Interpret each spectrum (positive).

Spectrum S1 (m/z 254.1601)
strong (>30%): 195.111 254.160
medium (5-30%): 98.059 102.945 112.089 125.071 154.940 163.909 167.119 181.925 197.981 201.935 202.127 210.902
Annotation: Composition C11H20N5O2+; not identified further. A better scan would help confirm this. RT 0.6 min.

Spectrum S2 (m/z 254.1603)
strong (>30%): 195.112 [C10H15N2O2+] 254.159
medium (5-30%): 103.070 109.077 [C6H9N2+] 110.071 [C5H8N3+] 125.068 158.923 167.117 [C9H15N2O+] 170.004 174.988 196.114 202.940 220.130 237.136 [C11H17N4O2+]
Annotation: Tentatively Verpacamide A, NC(N)=NCCCC1NC(=O)C2CCCN2C1=O or a related isomer (C11H19N5O2, [M+H]+). Class: Carboxylic acids and derivatives. A better scan would help confirm this. RT 0.6 min.
Structure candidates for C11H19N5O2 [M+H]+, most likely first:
  Verpacamide A, NC(N)=NCCCC1NC(=O)C2CCCN2C1=O, p=59%
  something else, p=41%

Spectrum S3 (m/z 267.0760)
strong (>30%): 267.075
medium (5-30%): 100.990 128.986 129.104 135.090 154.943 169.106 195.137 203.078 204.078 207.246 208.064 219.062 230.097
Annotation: Tentative composition C10H16N2NaO3S+. A better scan would help confirm this. RT 0.7 min.

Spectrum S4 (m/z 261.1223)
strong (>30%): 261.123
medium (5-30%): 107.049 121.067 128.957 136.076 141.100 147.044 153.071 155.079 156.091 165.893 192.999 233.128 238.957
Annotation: Tentatively cyclo(tyrosyl-prolyl), O=C1NC(Cc2ccc(O)cc2)C(=O)N2CCCC12 or a related isomer (C14H16N2O3, [M+H]+). RT 1.8 min.

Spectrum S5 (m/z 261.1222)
strong (>30%): 107.049 [C7H7O+] 136.075 [C8H10NO+] 219.109 261.123 [precursor]
medium (5-30%): 98.060 [C5H8NO+] 113.070 [C5H9N2O+] 119.049 [C8H7O+] 137.078 147.043 [C9H7O2+] 154.077 155.081 [C7H11N2O2+] 220.114 237.123
weak (<5%): 233.128 [C13H17N2O2+]
Annotation: Tentatively cyclo(tyrosyl-prolyl), O=C1NC(Cc2ccc(O)cc2)C(=O)N2CCCC12 or a related isomer (C14H16N2O3, [M+H]+). RT 2.0 min.
Structure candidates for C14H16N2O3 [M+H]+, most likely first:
  cyclo(tyrosyl-prolyl), O=C1NC(Cc2ccc(O)cc2)C(=O)N2CCCC12, p=56%
  something else, p=44%

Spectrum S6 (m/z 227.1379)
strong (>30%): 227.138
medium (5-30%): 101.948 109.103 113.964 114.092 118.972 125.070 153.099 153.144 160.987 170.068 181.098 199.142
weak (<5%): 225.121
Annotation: Composition C11H19N2O3+; not identified further. A better scan would help confirm this. RT 2.4 min.

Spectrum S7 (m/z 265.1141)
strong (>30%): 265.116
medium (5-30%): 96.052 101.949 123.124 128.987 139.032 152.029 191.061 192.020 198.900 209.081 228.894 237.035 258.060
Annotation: Composition C11H18N2NaO4+; not identified further. This ion alone may not settle the call. Some main peaks are unassigned, so the spectrum may be mixed. RT 2.9 min.

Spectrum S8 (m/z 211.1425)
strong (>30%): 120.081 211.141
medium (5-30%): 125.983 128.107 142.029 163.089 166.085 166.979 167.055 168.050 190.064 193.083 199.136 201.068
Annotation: Tentative composition C11H19N2O2+. A better scan would help confirm this. Some main peaks are unassigned, so the spectrum may be mixed. RT 3.0 min.

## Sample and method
Organism: Streptococcus vestibularis
Acquired on: maXis
Material: biofilm extract
Data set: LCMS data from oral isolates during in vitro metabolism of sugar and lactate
